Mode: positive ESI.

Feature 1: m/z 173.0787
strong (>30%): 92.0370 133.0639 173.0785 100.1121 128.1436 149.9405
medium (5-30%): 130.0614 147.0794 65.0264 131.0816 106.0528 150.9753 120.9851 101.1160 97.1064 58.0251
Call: Tentative composition C6H14NaO4+. Another ion of the same compound would help confirm this. Some main peaks are unassigned, so the spectrum may be mixed. Retention 408 s.

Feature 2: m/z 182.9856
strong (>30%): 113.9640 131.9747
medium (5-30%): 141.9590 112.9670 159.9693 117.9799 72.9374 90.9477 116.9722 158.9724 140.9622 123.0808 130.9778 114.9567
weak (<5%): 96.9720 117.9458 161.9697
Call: Likely inorganic or metal-containing ion. Confidence 0.80. Retention 395 s.

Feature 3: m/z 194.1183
strong (>30%): 194.1182 [C11H16NO2+ precursor] 135.0444 [C8H7O2+ loss of C3H9N] 135.1172 [C10H15+ loss of CHNO2]
medium (5-30%): 89.0597 58.0656 [C3H8N+] 93.0700 [C7H9+]
weak (<5%): 68.8970 77.0135 184.8715 82.0269 70.0945 71.0834
Call: Tentative composition C11H16NO2+. Confidence 0.80. Retention 402 s.
Possible structures (probability): (3-carboxyphenyl)methyl-trimethylazanium, C[N+](C)(C)Cc1cccc(C(=O)O)c1 as [M]+, p=0.30 | (4-carboxyphenyl)methyl-trimethylazanium, C[N+](C)(C)Cc1ccc(C(=O)O)cc1 as [M]+, p=0.17 | 1,3-Benzodioxolylbutanamine, CCC(N)Cc1ccc2c(c1)OCO2 as [M+H]+, p=0.07 | not listed, p=0.46

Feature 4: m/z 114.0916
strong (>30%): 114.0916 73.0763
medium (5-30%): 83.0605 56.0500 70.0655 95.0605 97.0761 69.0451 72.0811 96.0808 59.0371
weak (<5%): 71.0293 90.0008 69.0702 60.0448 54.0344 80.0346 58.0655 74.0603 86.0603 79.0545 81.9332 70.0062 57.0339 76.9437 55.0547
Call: Likely formula C6H11NO ([M+H]+, ion C6H12NO+). Retention 411 s.

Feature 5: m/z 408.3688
strong (>30%): 195.1233 [C8H19O5+] 89.0598 133.0863
medium (5-30%): 151.0967 [C6H15O4+] 177.1126 107.0705 [C4H11O3+] 196.1267
weak (<5%): 134.0897
Call: Tentatively 2-[2-[2-(2-tetradecoxyethoxy)ethoxy]ethoxy]ethanol, CCCCCCCCCCCCCCOCCOCCOCCOCCO or a related isomer (C22H46O5, [M+NH4]+). Confidence 0.64. Retention 396 s.
Possible structures for C22H46O5 [M+NH4]+ (probability): 2-[2-[2-(2-tetradecoxyethoxy)ethoxy]ethoxy]ethanol, CCCCCCCCCCCCCCOCCOCCOCCOCCO, p=0.64 | not listed, p=0.36

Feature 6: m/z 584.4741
strong (>30%): 89.0598 [C4H9O2+] 133.0863 [C6H13O3+]
medium (5-30%): 371.2282 [C16H35O9+] 177.1126 [C8H17O4+] 134.0898
weak (<5%): 87.0443 [C4H7O2+] 90.0632 372.2309
Call: Tentatively CCCCCCCCCCCCCCOCCOCCOCCOCCOCCOCCOCCOCCO or a related isomer (C30H62O9, [M+NH4]+). Confidence 0.59. Retention 390 s.
Possible structures for C30H62O9 [M+NH4]+ (probability): CCCCCCCCCCCCCCOCCOCCOCCOCCOCCOCCOCCOCCO, p=0.59 | not listed, p=0.41

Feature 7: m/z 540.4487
strong (>30%): 89.0598 133.0863 327.2015 [C14H31O8+]
medium (5-30%): 177.1124 90.0631 328.2047 200.9524
weak (<5%): 64.9778 134.0896 239.1491
Call: Tentatively CCCCCCCCCCCCCCOCCOCCOCCOCCOCCOCCOCCO or a related isomer (C28H58O8, [M+NH4]+). Likely class: Organooxygen compounds. Confidence 0.59. Retention 392 s.
Possible structures for C28H58O8 [M+NH4]+ (probability): CCCCCCCCCCCCCCOCCOCCOCCOCCOCCOCCOCCO, p=0.59 | not listed, p=0.41

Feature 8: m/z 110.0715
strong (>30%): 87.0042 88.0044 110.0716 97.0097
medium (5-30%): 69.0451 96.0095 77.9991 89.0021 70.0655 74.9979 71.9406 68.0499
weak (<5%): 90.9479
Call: Ion formula C5H8N3+; adduct and structure open. This scan alone may not settle the call. Some main peaks are unassigned, so the spectrum may be mixed. Retention 399 s.

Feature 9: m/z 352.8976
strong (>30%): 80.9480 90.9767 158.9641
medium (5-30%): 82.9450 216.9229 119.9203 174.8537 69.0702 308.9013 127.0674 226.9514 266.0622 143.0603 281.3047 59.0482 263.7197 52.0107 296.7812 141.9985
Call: Likely inorganic or metal-containing ion. Confidence 0.80. Retention 407 s.

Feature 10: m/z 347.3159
strong (>30%): 89.0598 151.0968 [C6H15O4+] 90.9767
medium (5-30%): 133.0866 80.9481 64.9778 82.9450 107.0705 [C4H11O3+] 336.9288 73.0287 [C3H5O2+] 287.9604 214.0486 158.9642
Call: Likely 2-[2-(2-tetradecoxyethoxy)ethoxy]ethanol, CCCCCCCCCCCCCCOCCOCCOCCO or a close isomer (C20H42O4, [M+H]+). Confidence 0.73. Retention 398 s.
Possible structures for C20H42O4 [M+H]+ (probability): 2-[2-(2-tetradecoxyethoxy)ethoxy]ethanol, CCCCCCCCCCCCCCOCCOCCOCCO, p=0.73 | not listed, p=0.27

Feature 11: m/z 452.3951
strong (>30%): 89.0598 239.1491 [C10H23O6+] 133.0863
medium (5-30%): 240.1525 195.1234 [C8H19O5+] 151.0966 [C6H15O4+] 134.0896 177.1126
weak (<5%): 90.0632
Call: Likely CCCCCCCCCCCCCCOCCOCCOCCOCCOCCO or a close isomer (C24H50O6, [M+NH4]+). Confidence 0.74. Retention 394 s.
Possible structures for C24H50O6 [M+NH4]+ (probability): CCCCCCCCCCCCCCOCCOCCOCCOCCOCCO, p=0.74 | not listed, p=0.26

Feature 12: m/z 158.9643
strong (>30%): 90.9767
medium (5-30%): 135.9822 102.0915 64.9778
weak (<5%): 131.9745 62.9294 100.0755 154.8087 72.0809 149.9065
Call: Likely inorganic or metal-containing ion. Confidence 0.80. Retention 401 s.

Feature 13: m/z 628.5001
strong (>30%): 89.0598 [C4H9O2+] 133.0863 [C6H13O3+]
medium (5-30%): 177.1123 [C8H17O4+] 415.2552 [C18H39O10+] 90.0631 599.1215
weak (<5%): 286.9943 207.9513 221.0378 87.0443 [C4H7O2+] 530.2500 181.7989 204.8859 128.8504 76.0244
Call: Tentatively CCCCCCCCCCCCCCOCCOCCOCCOCCOCCOCCOCCOCCOCCO or a related isomer (C32H66O10, [M+NH4]+). Confidence 0.64. Retention 389 s.
Possible structures for C32H66O10 [M+NH4]+ (probability): CCCCCCCCCCCCCCOCCOCCOCCOCCOCCOCCOCCOCCOCCO, p=0.64 | not listed, p=0.36

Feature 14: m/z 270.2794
strong (>30%): 270.2792 [C17H36NO+ precursor] 158.1541 [C9H20NO+]
medium (5-30%): 71.0858 [C5H11+] 135.0032 57.0704 [C4H9+]
weak (<5%): 60.0448 [C2H6NO+] 267.3322 233.9761 268.3200 123.0473 105.1188 94.9040 97.0352 57.0311 52.8963
Call: Tentative composition C17H36NO+. This scan alone may not settle the call. Confidence 0.88. Retention 397 s.
Possible structures for C17H35NO [M+H]+ (probability): Capsi-amide, CC(=O)NCCCCCCCCCCCCC(C)C, p=0.06 | 7-methyl-N-octyloctanamide, CCCCCCCCNC(=O)CCCCCC(C)C, p=0.04 | not listed, p=0.90

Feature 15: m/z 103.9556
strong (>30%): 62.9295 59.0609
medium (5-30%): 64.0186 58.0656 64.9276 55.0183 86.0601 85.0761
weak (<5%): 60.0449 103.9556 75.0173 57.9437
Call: No confident match or formula. Retention 412 s.

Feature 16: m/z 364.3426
strong (>30%): 151.0968 [C6H15O4+] 89.0598
medium (5-30%): 133.0865 152.1001
weak (<5%): 107.0705 90.0631 90.9767
Call: Tentatively 2-[2-(2-tetradecoxyethoxy)ethoxy]ethanol, CCCCCCCCCCCCCCOCCOCCOCCO or a related isomer (C20H42O4, [M+NH4]+). Confidence 0.59. Retention 397 s.
Possible structures for C20H42O4 [M+NH4]+ (probability): 2-[2-(2-tetradecoxyethoxy)ethoxy]ethanol, CCCCCCCCCCCCCCOCCOCCOCCO, p=0.59 | not listed, p=0.41

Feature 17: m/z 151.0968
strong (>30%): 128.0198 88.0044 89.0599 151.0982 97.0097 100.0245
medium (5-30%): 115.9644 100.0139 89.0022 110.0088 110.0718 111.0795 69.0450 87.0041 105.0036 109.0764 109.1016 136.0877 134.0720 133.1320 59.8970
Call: Tentative composition C6H15O4+. Some main peaks are unassigned, so the spectrum may be mixed. Retention 398 s.

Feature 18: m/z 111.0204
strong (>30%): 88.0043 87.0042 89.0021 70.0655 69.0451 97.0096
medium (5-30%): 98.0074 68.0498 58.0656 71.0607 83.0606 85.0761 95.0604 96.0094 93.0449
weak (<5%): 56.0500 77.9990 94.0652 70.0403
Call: Not annotated. Retention 410 s.

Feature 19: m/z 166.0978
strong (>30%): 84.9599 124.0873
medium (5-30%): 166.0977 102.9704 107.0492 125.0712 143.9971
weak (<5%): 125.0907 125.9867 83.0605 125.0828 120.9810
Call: Likely formula C8H11N3O ([M+H]+, ion C8H12N3O+). Retention 389 s.

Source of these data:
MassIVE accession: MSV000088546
